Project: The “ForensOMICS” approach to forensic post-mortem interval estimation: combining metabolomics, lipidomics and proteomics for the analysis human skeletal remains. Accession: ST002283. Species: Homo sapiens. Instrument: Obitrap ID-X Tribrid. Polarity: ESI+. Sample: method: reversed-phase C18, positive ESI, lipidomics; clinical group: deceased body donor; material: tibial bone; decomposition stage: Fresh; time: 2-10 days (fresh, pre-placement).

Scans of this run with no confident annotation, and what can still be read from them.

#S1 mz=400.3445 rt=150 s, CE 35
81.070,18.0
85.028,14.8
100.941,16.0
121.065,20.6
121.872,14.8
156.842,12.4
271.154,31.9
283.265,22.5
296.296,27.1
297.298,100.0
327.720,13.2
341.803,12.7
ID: Ion formula probably C23H46NO4+. A better scan would help confirm this.

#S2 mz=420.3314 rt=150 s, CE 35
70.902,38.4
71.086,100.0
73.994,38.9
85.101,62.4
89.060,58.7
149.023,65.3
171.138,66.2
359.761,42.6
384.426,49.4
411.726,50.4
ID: Ion formula probably C22H46NO6+. A better scan would help confirm this.
Assigned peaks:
  171.138 C10H19O2+
  85.101 C6H13+
  71.086 C5H11+

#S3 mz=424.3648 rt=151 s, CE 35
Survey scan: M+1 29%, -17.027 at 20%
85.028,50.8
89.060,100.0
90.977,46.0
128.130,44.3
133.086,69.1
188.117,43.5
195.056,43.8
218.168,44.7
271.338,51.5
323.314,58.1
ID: Ion formula probably C22H50NO6+. A better scan would help confirm this.

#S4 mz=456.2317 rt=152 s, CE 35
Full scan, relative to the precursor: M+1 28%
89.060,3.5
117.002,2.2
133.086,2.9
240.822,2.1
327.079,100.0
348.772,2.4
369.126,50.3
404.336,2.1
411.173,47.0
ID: Mass differences fit C2H7N to 411.173. Ranked ion formulas (unconfirmed): C25H34N3O3S+ 0.61. Top candidate: [M+H]+ of C25H33N3O3S. Assuming C25H34N3O3S+: main product ions: 411.173 C23H27N2O3S+, 369.126 C20H21N2O3S+, 327.079 C17H15N2O3S+. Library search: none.

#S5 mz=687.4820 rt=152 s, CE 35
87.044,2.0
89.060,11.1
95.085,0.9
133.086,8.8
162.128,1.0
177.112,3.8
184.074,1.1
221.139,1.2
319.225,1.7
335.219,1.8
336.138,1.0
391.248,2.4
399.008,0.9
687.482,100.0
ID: C39H68NaO8+; most likely C39H68O8 as [M+Na]+. No structure assigned. A better scan would help confirm this. The spectrum may be mixed.
Assigned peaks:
  687.482 C39H68NaO8+ precursor
  391.248 C23H35O5+
  335.219 C18H32NaO4+
  319.225 C18H32NaO3+
  95.085 C7H11+
  87.044 C4H7O2+

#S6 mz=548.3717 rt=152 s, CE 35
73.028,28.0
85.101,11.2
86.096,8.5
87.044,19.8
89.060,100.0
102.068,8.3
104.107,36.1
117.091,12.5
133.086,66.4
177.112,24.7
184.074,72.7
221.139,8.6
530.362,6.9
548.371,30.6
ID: C28H55NO7P+; most likely C28H54NO7P as [M+H]+. No structure assigned. Likely class: Glycerophospholipids. The spectrum may be mixed.
Assigned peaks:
  548.371 C28H55NO7P+ precursor
  530.362 C28H53NO6P+ (loss of H2O)
  184.074 C5H15NO4P+
  117.091 C6H13O2+
  104.107 C5H14NO+
  87.044 C4H7O2+
  86.096 C5H12N+
  85.101 C6H13+
  73.028 C3H5O2+

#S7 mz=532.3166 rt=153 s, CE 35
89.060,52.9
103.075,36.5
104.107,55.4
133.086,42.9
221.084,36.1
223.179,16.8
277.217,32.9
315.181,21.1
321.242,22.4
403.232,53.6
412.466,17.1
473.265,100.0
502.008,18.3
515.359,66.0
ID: Small ions: 104.107 C5H14NO+, 103.075 C5H11O2+, 89.060 C4H9O2+. Possible markers: 104.107 (choline), 89.060 (polyethylene glycol unit). No confident formula. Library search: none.

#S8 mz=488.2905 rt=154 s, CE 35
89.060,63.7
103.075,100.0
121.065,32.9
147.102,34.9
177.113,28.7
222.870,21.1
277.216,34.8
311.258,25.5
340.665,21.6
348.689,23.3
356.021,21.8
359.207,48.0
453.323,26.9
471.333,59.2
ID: Small ions: 147.102 C7H15O3+, 121.065 C8H9O+, 103.075 C5H11O2+, 89.060 C4H9O2+. Possible markers: 89.060 (polyethylene glycol unit). No confident formula. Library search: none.
